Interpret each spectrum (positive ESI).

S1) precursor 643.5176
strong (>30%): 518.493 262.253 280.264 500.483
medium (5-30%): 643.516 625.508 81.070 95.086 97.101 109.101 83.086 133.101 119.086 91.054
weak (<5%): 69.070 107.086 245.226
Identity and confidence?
Likely formula C36H71N2O5P ([M+H]+, ion C36H72N2O5P+). (p = 0.73). RT 1125 s.
Peak formulas, by exact mass: 643.516 C36H72N2O5P+ (precursor); 625.508 C36H70N2O4P+; 518.493 C34H64NO2+; 500.483 C34H62NO+; 280.264 C18H34NO+; 262.253 C18H32N+; 133.101 C10H13+; 119.086 C9H11+; 109.101 C8H13+; 107.086 C8H11+; 97.101 C7H13+; 95.086 C7H11+; 91.054 C7H7+; 83.086 C6H11+; 81.070 C6H9+; 69.070 C5H9+
Structure candidates for C36H71N2O5P [M+H]+, most likely first: CCCCCCCCCC=CCCC=CC(O)C(COP(=O)(O)CCN)NC(=O)CCCCCCCCCCCCCCC (0.57); not listed (0.43)

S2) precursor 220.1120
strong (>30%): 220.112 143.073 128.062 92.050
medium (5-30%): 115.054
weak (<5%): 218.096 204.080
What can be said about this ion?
Likely N-phenyl-2H-naphthalen-1-imine, C1=Cc2ccccc2C(=Nc2ccccc2)C1 (C16H13N, [M+H]+). Likely class: Naphthalenes. (p = 0.72). RT 770 s.
Peak formulas, by exact mass: 220.112 C16H14N+ (precursor); 204.080 C15H10N+; 143.073 C10H9N+•; 128.062 C10H8+•; 115.054 C9H7+; 92.050 C6H6N+
Structure candidates for C16H13N [M+H]+, most likely first: N-phenyl-2H-naphthalen-1-imine, C1=Cc2ccccc2C(=Nc2ccccc2)C1 (0.72); N-phenyl-1H-naphthalen-2-imine, C1=Cc2ccccc2CC1=Nc1ccccc1 (0.06); not listed (0.22)

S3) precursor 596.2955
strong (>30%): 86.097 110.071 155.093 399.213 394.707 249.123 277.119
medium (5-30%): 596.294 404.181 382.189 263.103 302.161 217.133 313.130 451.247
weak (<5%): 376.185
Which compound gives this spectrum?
Fragments with one fitting formula: 110.071 C5H8N3+, 86.097 C5H12N+. Commonly read as 110.071 (histidine immonium), 86.097 (leucine or isoleucine immonium), though other structures fit. Formula: undetermined. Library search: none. RT 482 s.

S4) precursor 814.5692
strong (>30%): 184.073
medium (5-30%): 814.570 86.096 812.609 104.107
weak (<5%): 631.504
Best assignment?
Tentatively the lipid LPC 40:9 (C48H80NO7P, [M+H]+). This scan alone may not settle the call. (p = 0.65). RT 1196 s.
Peak formulas, by exact mass: 814.570 C48H81NO7P+ (precursor); 104.107 C5H14NO+; 86.096 C5H12N+

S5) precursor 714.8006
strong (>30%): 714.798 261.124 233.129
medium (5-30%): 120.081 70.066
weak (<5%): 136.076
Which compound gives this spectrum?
Fragments with one fitting formula: 120.081 C8H10N+, 70.066 C4H8N+. Commonly read as 120.081 (phenylalanine immonium), 70.066 (proline immonium), though other structures fit. Formula: undetermined. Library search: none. RT 477 s.

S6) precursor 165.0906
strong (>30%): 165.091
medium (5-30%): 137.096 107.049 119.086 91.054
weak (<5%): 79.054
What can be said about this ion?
Likely formula C10H12O2 ([M+H]+, ion C10H13O2+). (p = 0.78). RT 1213 s.
Peak formulas, by exact mass: 165.091 C10H13O2+ (precursor); 137.096 C9H13O+; 119.086 C9H11+; 107.049 C7H7O+; 91.054 C7H7+; 79.054 C6H7+

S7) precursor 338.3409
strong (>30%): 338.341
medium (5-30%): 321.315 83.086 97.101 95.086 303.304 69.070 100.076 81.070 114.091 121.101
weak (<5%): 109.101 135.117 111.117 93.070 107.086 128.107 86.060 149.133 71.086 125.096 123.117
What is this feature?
Likely formula C22H43NO ([M+H]+, ion C22H44NO+). Likely class: Fatty Acyls. (p = 0.95). RT 1135 s.
Peak formulas, by exact mass: 338.341 C22H44NO+ (precursor); 321.315 C22H41O+; 303.304 C22H39+; 149.133 C11H17+; 135.117 C10H15+; 128.107 C7H14NO+; 125.096 C8H13O+; 123.117 C9H15+; 121.101 C9H13+; 114.091 C6H12NO+; 111.117 C8H15+; 109.101 C8H13+; 107.086 C8H11+; 100.076 C5H10NO+; 97.101 C7H13+; 95.086 C7H11+; 93.070 C7H9+; 86.060 C4H8NO+; 83.086 C6H11+; 81.070 C6H9+; 71.086 C5H11+; 69.070 C5H9+

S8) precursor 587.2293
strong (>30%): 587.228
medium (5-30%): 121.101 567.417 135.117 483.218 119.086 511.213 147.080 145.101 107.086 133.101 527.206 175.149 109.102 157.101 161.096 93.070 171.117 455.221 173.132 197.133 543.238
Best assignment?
Fragments with one fitting formula: 173.132 C13H17+, 171.117 C13H15+, 157.101 C12H13+, 145.101 C11H13+, 135.117 C10H15+, 133.101 C10H13+, 121.101 C9H13+, 119.086 C9H11+, 109.102 C8H13+, 107.086 C8H11+, 93.070 C7H9+. Formula: undetermined. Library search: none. RT 1017 s.

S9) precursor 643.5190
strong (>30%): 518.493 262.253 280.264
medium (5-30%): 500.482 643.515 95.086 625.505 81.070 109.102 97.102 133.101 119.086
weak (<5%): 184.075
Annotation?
Likely formula C36H71N2O5P ([M+H]+, ion C36H72N2O5P+). (p = 0.73). RT 1021 s.
Peak formulas, by exact mass: 643.515 C36H72N2O5P+ (precursor); 625.505 C36H70N2O4P+; 518.493 C34H64NO2+; 500.482 C34H62NO+; 280.264 C18H34NO+; 262.253 C18H32N+; 133.101 C10H13+; 119.086 C9H11+; 109.102 C8H13+; 97.102 C7H13+; 95.086 C7H11+; 81.070 C6H9+
Structure candidates for C36H71N2O5P [M+H]+, most likely first: CCCCCCCCCC=CCCC=CC(O)C(COP(=O)(O)CCN)NC(=O)CCCCCCCCCCCCCCC (0.57); not listed (0.43)

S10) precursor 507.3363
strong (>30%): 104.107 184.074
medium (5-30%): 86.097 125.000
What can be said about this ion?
Fragments with one fitting formula: 104.107 C5H14NO+, 86.097 C5H12N+. Commonly read as 104.107 (choline), though other structures fit. Formula: undetermined. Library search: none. RT 871 s.

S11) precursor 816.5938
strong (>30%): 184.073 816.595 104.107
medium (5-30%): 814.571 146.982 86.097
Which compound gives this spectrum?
Best ion formula, uncertain: C46H84NNaO7P+. (p = 0.57). RT 1203 s.
Peak formulas, by exact mass: 816.595 C46H84NNaO7P+ (precursor); 146.982 C2H5NaO4P+; 104.107 C5H14NO+; 86.097 C5H12N+

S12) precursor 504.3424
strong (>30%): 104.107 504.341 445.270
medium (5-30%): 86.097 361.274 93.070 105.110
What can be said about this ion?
Tentatively the lipid LPC O-16:0 (C24H52NO6P, [M+Na]+). (p = 0.58). RT 780 s.
Peak formulas, by exact mass: 504.341 C24H52NNaO6P+ (precursor); 445.270 C21H43NaO6P+; 104.107 C5H14NO+; 93.070 C7H9+; 86.097 C5H12N+

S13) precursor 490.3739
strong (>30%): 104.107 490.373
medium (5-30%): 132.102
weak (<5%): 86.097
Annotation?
Likely LDGCC 16:0, CCCCCCCCCCCCCCCC(=O)OCC(O)COC(OCC[N+](C)(C)C)C(=O)[O-] or a close isomer (C26H51NO7, [M+H]+). (p = 0.84). RT 842 s.
Peak formulas, by exact mass: 490.373 C26H52NO7+ (precursor); 132.102 C6H14NO2+; 104.107 C5H14NO+; 86.097 C5H12N+
Structure candidates for C26H51NO7 [M+H]+, most likely first: LDGCC 16:0, CCCCCCCCCCCCCCCC(=O)OCC(O)COC(OCC[N+](C)(C)C)C(=O)[O-] (0.84); not listed (0.16)

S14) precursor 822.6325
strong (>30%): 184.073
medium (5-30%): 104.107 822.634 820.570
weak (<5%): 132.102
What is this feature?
Likely formula C48H88NO7P ([M+H]+, ion C48H89NO7P+). (p = 0.78). RT 1204 s.
Peak formulas, by exact mass: 822.634 C48H89NO7P+ (precursor); 104.107 C5H14NO+

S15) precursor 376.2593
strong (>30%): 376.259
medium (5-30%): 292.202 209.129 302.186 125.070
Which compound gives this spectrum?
Likely CC(C)(C)C(=O)Nc1cc(NC(=O)C(C)(C)C)cc(NC(=O)C(C)(C)C)c1 (C21H33N3O3, [M+H]+). Likely class: Benzene and substituted derivatives. (p = 0.72). RT 621 s.
Peak formulas, by exact mass: 376.259 C21H34N3O3+ (precursor); 302.186 C17H24N3O2+; 292.202 C16H26N3O2+ (piece *Nc1cc(NC(=O)C(C)(C)C)cc(NC(=O)C(C)(C)C)c1); 209.129 C11H17N2O2+
Structure candidates for C21H33N3O3 [M+H]+, most likely first: CC(C)(C)C(=O)Nc1cc(NC(=O)C(C)(C)C)cc(NC(=O)C(C)(C)C)c1 (0.72); not listed (0.28)

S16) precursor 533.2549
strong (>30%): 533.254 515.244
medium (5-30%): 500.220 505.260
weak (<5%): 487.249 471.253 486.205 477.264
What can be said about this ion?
Likely formula C33H32N4O3 ([M+H]+, ion C33H33N4O3+). Likely class: Tetrapyrroles and derivatives. (p = 0.80). RT 1008 s.
Peak formulas, by exact mass: 533.254 C33H33N4O3+ (precursor); 515.244 C33H31N4O2+; 505.260 C32H33N4O2+; 500.220 C32H28N4O2+•; 487.249 C32H31N4O+; 471.253 C32H31N4+

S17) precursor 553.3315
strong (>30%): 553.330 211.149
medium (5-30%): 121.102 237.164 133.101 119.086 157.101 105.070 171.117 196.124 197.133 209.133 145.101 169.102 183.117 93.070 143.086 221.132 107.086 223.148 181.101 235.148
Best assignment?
Tentative formulas, best first: C37H45O4+, score 0.53. Top candidate: [M+H]+ of C37H44O4. Under C37H45O4+: main product ions: 237.164 C18H21+, 235.148 C18H19+, 223.148 C17H19+, 221.132 C17H17+, 211.149 C16H19+, 209.133 C16H17+, 197.133 C15H17+, 183.117 C14H15+, 181.101 C14H13+, 171.117 C13H15+, 169.102 C13H13+, 157.101 C12H13+, 145.101 C11H13+, 143.086 C11H11+, 133.101 C10H13+, 121.102 C9H13+, 119.086 C9H11+, 107.086 C8H11+, 105.070 C8H9+, 93.070 C7H9+. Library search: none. RT 922 s.

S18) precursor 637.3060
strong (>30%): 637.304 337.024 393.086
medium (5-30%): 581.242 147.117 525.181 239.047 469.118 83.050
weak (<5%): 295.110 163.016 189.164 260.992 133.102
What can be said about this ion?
[M+H]+ of C33H50O8P2; best candidate, uncertain: CC(C)(C)c1ccc(OP2(=O)OCC3(CO2)COP(=O)(Oc2ccc(C(C)(C)C)cc2C(C)(C)C)OC3)c(C(C)(C)C)c1. (p = 0.63). RT 990 s.
Peak formulas, by exact mass: 637.304 C33H51O8P2+ (precursor); 581.242 C29H43O8P2+; 525.181 C25H35O8P2+; 469.118 C21H27O8P2+; 393.086 C15H23O8P2+; 337.024 C11H15O8P2+; 239.047 C11H12O4P+; 189.164 C14H21+; 163.016 C5H8O4P+; 147.117 C11H15+; 83.050 C5H7O+
Structure candidates for C33H50O8P2 [M+H]+, most likely first: CC(C)(C)c1ccc(OP2(=O)OCC3(CO2)COP(=O)(Oc2ccc(C(C)(C)C)cc2C(C)(C)C)OC3)c(C(C)(C)C)c1 (0.63); not listed (0.37)

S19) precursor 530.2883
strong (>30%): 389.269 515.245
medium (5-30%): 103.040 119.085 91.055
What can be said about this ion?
Best ion formula, uncertain: C26H45NO8P+. Likely class: Glycerophospholipids. (p = 0.57). RT 1001 s.
Peak formulas, by exact mass: 389.269 C24H37O4+; 119.085 C9H11+; 103.040 C4H7O3+; 91.055 C7H7+

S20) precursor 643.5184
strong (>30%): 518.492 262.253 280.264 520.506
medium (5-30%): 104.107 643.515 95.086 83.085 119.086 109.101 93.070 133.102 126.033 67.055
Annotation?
Best ion formula, uncertain: C36H72N2O5P+. (p = 0.73). RT 977 s.
Peak formulas, by exact mass: 643.515 C36H72N2O5P+ (precursor); 520.506 C34H66NO2+; 518.492 C34H64NO2+; 280.264 C18H34NO+; 262.253 C18H32N+; 133.102 C10H13+; 119.086 C9H11+; 109.101 C8H13+; 104.107 C5H14NO+; 95.086 C7H11+; 93.070 C7H9+; 83.085 C6H11+; 67.055 C5H7+
Structure candidates for C36H71N2O5P [M+H]+, most likely first: CCCCCCCCCC=CCCC=CC(O)C(COP(=O)(O)CCN)NC(=O)CCCCCCCCCCCCCCC (0.57); not listed (0.43)

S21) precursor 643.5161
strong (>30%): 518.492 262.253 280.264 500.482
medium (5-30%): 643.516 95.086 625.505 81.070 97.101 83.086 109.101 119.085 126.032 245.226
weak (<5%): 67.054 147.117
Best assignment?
Likely formula C36H71N2O5P ([M+H]+, ion C36H72N2O5P+). (p = 0.73). RT 1154 s.
Peak formulas, by exact mass: 643.516 C36H72N2O5P+ (precursor); 625.505 C36H70N2O4P+; 518.492 C34H64NO2+; 500.482 C34H62NO+; 280.264 C18H34NO+; 262.253 C18H32N+; 245.226 C18H29+; 126.032 C2H9NO3P+; 119.085 C9H11+; 109.101 C8H13+; 97.101 C7H13+; 95.086 C7H11+; 83.086 C6H11+; 81.070 C6H9+
Structure candidates for C36H71N2O5P [M+H]+, most likely first: CCCCCCCCCC=CCCC=CC(O)C(COP(=O)(O)CCN)NC(=O)CCCCCCCCCCCCCCC (0.57); not listed (0.43)

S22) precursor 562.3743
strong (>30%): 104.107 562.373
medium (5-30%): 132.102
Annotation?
Tentatively LDGCC 22:6, CCC=CCC=CCC=CCC=CCC=CCC=CCCC(=O)OCC(O)COC(OCC[N+](C)(C)C)C(=O)[O-] or a related isomer (C32H51NO7, [M+H]+). Likely class: Glycerolipids. (p = 0.67). RT 808 s.
Peak formulas, by exact mass: 562.373 C32H52NO7+ (precursor); 132.102 C6H14NO2+; 104.107 C5H14NO+
Structure candidates for C32H51NO7 [M+H]+, most likely first: LDGCC 22:6, CCC=CCC=CCC=CCC=CCC=CCC=CCCC(=O)OCC(O)COC(OCC[N+](C)(C)C)C(=O)[O-] (0.67); CCC=CCC=CCC=CCC=CCC=CCC=CCCC(=O)OC(CO)COC(OCC[N+](C)(C)C)C(=O)[O-] (in silico) (0.03); not listed (0.30)

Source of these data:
Sample origin: Orbicella faveolata
Acquired on: impact II
Preparation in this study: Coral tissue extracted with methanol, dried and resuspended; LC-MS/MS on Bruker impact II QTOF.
Material: coral tissue extract
Time: Summer
Study: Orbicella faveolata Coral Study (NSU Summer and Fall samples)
